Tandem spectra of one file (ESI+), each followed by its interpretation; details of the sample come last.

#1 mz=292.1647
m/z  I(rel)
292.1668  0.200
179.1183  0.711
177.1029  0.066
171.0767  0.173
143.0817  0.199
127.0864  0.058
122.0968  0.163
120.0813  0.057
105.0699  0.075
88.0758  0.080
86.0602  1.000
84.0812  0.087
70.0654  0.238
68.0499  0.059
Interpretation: Fragments with one fitting formula: 171.0767 C7H11N2O3+, 143.0817 C6H11N2O2+, 122.0968 C8H12N+, 120.0813 C8H10N+, 105.0699 C8H9+, 88.0758 C4H10NO+, 86.0602 C4H8NO+, 84.0812 C5H10N+, 70.0654 C4H8N+, 68.0499 C4H6N+. RT = 1.8 min

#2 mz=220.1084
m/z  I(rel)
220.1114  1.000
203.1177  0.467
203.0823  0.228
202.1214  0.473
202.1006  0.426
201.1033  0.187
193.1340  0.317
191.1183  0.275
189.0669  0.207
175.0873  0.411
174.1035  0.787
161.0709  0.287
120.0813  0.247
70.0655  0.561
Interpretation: C11H14N3O2+; most likely C11H13N3O2 as [M+H]+. No structure assigned. RT = 2.2 min.
Peak formulas, by exact mass: 203.0823: C11H11N2O2+ (loss of NH3); 189.0669: C10H9N2O2+ (loss of CH5N); 175.0873: C10H11N2O+ (loss of CH3NO); 174.1035: C10H12N3+ (loss of CH2O2); 161.0709: C9H9N2O+ (loss of C2H5NO); 120.0813: C8H10N+; 70.0655: C4H8N+

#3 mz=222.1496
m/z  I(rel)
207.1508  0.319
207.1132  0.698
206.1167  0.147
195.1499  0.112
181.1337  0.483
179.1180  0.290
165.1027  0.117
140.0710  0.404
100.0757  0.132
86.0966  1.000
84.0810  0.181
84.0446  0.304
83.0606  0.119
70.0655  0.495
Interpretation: The ion is C13H20NO2+. A better scan would help confirm this. RT = 1.9 min.
Peak formulas, by exact mass: 140.0710: C7H10NO2+ (loss of C6H10); 100.0757: C5H10NO+; 86.0966: C5H12N+; 84.0810: C5H10N+; 84.0446: C4H6NO+; 70.0655: C4H8N+

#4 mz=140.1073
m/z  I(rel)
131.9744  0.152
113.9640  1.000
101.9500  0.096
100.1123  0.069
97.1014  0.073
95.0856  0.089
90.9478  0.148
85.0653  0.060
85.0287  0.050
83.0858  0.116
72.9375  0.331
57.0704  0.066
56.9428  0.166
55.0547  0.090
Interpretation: Tentative composition C8H14NO+. Some main peaks are unassigned, so the spectrum may be mixed. RT = 3.3 min

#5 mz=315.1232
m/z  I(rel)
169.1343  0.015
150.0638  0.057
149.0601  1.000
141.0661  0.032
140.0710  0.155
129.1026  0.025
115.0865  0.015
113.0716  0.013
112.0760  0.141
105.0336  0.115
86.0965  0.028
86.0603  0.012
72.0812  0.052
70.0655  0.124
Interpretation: Fragments with one fitting formula: 140.0710 C7H10NO2+, 112.0760 C6H10NO+, 72.0812 C4H10N+, 70.0655 C4H8N+. RT = 1.7 min

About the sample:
Organism or sample type: Homo sapiens
Mass spectrometer: Q Exactive
Preparation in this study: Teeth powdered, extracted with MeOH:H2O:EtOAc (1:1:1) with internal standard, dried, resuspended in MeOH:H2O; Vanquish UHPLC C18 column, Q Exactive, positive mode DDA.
Treatment: hydrogen peroxide bleaching
Material: tooth crown (enamel and dentin)
Method: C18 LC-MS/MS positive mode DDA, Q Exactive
Dataset: phase 3 300 human teeth samples
Repository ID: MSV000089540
